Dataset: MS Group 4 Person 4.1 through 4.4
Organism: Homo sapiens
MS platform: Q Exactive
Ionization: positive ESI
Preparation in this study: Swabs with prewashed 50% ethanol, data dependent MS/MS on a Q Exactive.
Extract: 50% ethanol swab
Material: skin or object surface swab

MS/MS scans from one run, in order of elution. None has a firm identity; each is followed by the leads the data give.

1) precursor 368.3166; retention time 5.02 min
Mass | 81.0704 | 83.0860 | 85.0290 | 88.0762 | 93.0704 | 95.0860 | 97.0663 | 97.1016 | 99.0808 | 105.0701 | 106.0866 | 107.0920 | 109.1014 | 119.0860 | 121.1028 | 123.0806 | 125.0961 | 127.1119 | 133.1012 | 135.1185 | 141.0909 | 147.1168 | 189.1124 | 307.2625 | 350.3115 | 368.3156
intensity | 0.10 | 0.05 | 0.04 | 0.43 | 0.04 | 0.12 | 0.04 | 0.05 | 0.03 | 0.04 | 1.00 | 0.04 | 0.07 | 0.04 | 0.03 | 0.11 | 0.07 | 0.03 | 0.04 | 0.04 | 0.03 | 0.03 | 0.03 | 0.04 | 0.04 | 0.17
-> Tentatively the lipid FA 18:2 amide of diethanolamine (C22H41NO3, [M+H]+).
Peaks: 81.0704: C6H9+; 83.0860: C6H11+; 88.0762: C4H10NO+; 93.0704: C7H9+; 95.0860: C7H11+; 97.1016: C7H13+; 105.0701: C8H9+; 106.0866: C4H12NO2+; 109.1014: C8H13+; 119.0860: C9H11+; 123.0806: C8H11O+; 125.0961: C8H13O+; 307.2625: C20H35O2+ loss of C2H7NO; 368.3156: precursor

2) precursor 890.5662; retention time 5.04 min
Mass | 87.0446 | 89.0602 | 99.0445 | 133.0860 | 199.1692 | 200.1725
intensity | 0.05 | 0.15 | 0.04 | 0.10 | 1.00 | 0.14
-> Tentative composition C40H85NNaO18+. Another ion of the same compound would help confirm this.
Peaks: 87.0446: C4H7O2+; 89.0602: C4H9O2+; 99.0445: C5H7O2+; 133.0860: C6H13O3+; 199.1692: C12H23O2+

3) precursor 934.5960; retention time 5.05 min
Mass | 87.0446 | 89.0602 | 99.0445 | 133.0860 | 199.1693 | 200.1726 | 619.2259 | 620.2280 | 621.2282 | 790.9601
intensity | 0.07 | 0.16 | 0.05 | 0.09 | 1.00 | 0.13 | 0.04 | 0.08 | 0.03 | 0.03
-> Tentative composition C42H89NNaO19+. Another ion of the same compound would help confirm this.
Peaks: 87.0446: C4H7O2+; 89.0602: C4H9O2+; 99.0445: C5H7O2+; 133.0860: C6H13O3+; 199.1693: C12H23O2+

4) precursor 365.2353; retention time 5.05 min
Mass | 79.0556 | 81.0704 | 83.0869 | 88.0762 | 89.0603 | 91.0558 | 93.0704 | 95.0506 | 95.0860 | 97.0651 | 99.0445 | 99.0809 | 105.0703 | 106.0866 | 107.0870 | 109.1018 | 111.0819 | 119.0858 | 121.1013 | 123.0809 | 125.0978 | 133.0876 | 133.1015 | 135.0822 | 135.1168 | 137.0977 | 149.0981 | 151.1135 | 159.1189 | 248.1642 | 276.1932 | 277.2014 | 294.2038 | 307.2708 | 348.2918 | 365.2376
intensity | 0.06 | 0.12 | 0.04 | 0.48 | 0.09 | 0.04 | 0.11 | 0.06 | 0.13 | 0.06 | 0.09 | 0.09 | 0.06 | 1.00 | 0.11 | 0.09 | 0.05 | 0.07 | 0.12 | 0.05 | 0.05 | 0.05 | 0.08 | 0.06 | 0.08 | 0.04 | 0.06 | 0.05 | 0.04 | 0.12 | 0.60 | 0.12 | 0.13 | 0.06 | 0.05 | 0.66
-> By mass alone: 135.1168 C10H15+, 133.1015 C10H13+, 123.0809 C8H11O+, 121.1013 C9H13+, 119.0858 C9H11+, 109.1018 C8H13+, 106.0866 C4H12NO2+, 105.0703 C8H9+, 99.0809 C6H11O+, 99.0445 C5H7O2+, 97.0651 C6H9O+, 95.0860 C7H11+, 93.0704 C7H9+, 89.0603 C4H9O2+, 88.0762 C4H10NO+, 81.0704 C6H9+.

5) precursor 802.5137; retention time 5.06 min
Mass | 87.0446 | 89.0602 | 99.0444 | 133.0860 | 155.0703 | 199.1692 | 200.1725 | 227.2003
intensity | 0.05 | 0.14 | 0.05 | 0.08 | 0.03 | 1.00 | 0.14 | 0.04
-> Tentative composition C36H77NNaO16+. Another ion of the same compound would help confirm this.
Peaks: 87.0446: C4H7O2+; 89.0602: C4H9O2+; 99.0444: C5H7O2+; 133.0860: C6H13O3+; 199.1692: C12H23O2+

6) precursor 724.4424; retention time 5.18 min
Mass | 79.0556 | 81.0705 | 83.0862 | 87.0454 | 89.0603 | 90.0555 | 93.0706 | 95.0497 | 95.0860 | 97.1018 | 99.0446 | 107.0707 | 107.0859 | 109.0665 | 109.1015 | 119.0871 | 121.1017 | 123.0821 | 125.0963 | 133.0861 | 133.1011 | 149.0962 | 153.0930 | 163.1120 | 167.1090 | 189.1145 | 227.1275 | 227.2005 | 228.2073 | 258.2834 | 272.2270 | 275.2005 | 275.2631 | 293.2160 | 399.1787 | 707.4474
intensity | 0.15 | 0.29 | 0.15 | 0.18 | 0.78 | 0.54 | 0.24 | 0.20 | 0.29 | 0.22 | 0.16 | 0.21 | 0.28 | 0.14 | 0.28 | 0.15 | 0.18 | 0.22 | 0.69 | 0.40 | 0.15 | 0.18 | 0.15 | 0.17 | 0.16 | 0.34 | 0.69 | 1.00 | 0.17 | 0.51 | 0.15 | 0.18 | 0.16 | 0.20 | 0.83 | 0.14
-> By mass alone: 163.1120 C11H15O+, 149.0962 C10H13O+, 133.1011 C10H13+, 133.0861 C6H13O3+, 125.0963 C8H13O+, 121.1017 C9H13+, 109.1015 C8H13+, 107.0859 C8H11+, 107.0707 C4H11O3+, 99.0446 C5H7O2+, 97.1018 C7H13+, 95.0860 C7H11+, 95.0497 C6H7O+, 93.0706 C7H9+, 90.0555 C3H8NO2+, 89.0603 C4H9O2+, 83.0862 C6H11+, 81.0705 C6H9+.

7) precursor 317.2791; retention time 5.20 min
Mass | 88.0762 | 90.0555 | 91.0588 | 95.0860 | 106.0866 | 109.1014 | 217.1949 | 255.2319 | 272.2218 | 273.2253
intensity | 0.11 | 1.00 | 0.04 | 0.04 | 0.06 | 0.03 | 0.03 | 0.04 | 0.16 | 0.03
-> Neutral losses: C2H7N to 272.2218. By mass alone: 106.0866 C4H12NO2+, 90.0555 C3H8NO2+, 88.0762 C4H10NO+. Candidate ion formulas, none certain: C17H37N2O3+ (86% of fragment height).

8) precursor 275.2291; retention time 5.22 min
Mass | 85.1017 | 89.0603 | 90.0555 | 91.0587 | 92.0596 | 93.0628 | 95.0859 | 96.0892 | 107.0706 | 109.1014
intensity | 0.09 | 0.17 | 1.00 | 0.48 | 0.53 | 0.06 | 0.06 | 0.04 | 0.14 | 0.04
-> No annotation.

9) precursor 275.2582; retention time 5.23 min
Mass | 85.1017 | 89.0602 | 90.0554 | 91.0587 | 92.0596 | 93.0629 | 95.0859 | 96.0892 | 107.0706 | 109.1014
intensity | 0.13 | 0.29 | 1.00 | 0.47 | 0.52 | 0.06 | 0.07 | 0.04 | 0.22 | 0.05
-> The ion is C16H35O3+. Much of the strong signal is not assigned to this ion.

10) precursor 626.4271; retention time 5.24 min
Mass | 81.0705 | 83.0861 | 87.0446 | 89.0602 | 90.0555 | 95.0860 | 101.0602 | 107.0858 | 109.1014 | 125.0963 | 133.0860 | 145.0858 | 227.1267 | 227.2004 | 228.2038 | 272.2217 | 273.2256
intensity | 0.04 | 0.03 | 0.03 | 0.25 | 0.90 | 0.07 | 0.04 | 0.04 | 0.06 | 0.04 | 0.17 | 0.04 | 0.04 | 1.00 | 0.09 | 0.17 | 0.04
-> Candidate ion formulas, none certain: C34H60NO9+ (89% of fragment height). If C34H60NO9+: main product ions: 272.2217 C15H30NO3+, 227.2004 C14H27O2+, 145.0858 C7H13O3+, 125.0963 C8H13O+, 109.1014 C8H13+, 95.0860 C7H11+, 81.0705 C6H9+.

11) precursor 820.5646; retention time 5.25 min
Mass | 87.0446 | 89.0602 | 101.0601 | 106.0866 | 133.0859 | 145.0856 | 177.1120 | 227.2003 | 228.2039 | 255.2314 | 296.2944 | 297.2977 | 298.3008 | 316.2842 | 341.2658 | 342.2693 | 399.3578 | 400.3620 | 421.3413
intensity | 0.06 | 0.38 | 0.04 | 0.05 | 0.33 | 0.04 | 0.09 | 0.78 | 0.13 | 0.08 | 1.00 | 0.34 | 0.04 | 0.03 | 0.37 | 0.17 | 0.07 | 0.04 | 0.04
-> By mass alone: 133.0859 C6H13O3+, 106.0866 C4H12NO2+, 89.0602 C4H9O2+, 87.0446 C4H7O2+.

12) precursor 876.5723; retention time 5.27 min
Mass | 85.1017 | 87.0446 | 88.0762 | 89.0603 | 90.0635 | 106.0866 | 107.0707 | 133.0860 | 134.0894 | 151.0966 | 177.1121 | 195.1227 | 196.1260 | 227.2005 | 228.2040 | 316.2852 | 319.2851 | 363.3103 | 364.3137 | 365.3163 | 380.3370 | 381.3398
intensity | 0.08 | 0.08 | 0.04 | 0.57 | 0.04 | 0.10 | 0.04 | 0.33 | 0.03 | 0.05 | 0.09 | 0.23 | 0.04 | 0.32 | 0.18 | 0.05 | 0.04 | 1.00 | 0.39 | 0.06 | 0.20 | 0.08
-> By mass alone: 133.0860 C6H13O3+, 106.0866 C4H12NO2+, 89.0603 C4H9O2+, 87.0446 C4H7O2+, 85.1017 C6H13+.

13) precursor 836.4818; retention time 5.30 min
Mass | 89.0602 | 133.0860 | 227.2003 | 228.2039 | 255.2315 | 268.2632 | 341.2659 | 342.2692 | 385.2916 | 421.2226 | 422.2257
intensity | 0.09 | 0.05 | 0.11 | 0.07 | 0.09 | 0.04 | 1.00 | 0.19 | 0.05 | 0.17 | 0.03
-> By mass alone: 133.0860 C6H13O3+, 89.0602 C4H9O2+.

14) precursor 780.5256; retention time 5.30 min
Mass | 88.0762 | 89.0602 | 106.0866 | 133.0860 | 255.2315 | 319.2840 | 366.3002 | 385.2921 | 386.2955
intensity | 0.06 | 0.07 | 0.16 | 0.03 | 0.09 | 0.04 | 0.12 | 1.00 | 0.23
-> By mass alone: 106.0866 C4H12NO2+, 89.0602 C4H9O2+, 88.0762 C4H10NO+.

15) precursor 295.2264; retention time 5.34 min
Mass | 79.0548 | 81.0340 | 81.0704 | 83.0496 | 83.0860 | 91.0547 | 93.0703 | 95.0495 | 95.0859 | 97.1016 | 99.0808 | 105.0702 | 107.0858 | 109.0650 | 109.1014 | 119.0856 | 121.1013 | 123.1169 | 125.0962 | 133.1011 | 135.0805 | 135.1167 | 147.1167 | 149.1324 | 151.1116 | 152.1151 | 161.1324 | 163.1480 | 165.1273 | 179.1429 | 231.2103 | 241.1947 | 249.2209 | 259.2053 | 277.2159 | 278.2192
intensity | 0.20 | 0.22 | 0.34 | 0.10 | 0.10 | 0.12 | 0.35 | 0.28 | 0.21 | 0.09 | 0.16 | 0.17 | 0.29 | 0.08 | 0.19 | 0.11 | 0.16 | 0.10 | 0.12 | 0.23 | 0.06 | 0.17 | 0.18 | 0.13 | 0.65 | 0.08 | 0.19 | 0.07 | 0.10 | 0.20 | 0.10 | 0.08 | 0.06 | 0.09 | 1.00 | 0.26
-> Likely formula C18H30O3 ([M+H]+, ion C18H31O3+).
Peaks: 79.0548: C6H7+; 81.0340: C5H5O+; 81.0704: C6H9+; 83.0496: C5H7O+; 83.0860: C6H11+; 91.0547: C7H7+; 93.0703: C7H9+; 95.0495: C6H7O+; 95.0859: C7H11+; 97.1016: C7H13+; 99.0808: C6H11O+; 105.0702: C8H9+; 107.0858: C8H11+; 109.0650: C7H9O+; 109.1014: C8H13+; 119.0856: C9H11+; 121.1013: C9H13+; 123.1169: C9H15+; 125.0962: C8H13O+; 133.1011: C10H13+; 135.0805: C9H11O+; 135.1167: C10H15+; 147.1167: C11H15+; 149.1324: C11H17+; 151.1116: C10H15O+; 161.1324: C12H17+; 163.1480: C12H19+; 165.1273: C11H17O+; 179.1429: C12H19O+; 231.2103: C17H27+ loss of CH2O2 + H2O; 241.1947: C18H25+ loss of 3 H2O; 249.2209: C17H29O+ loss of CH2O2; 259.2053: C18H27O+ loss of 2 H2O; 277.2159: C18H29O2+ loss of H2O
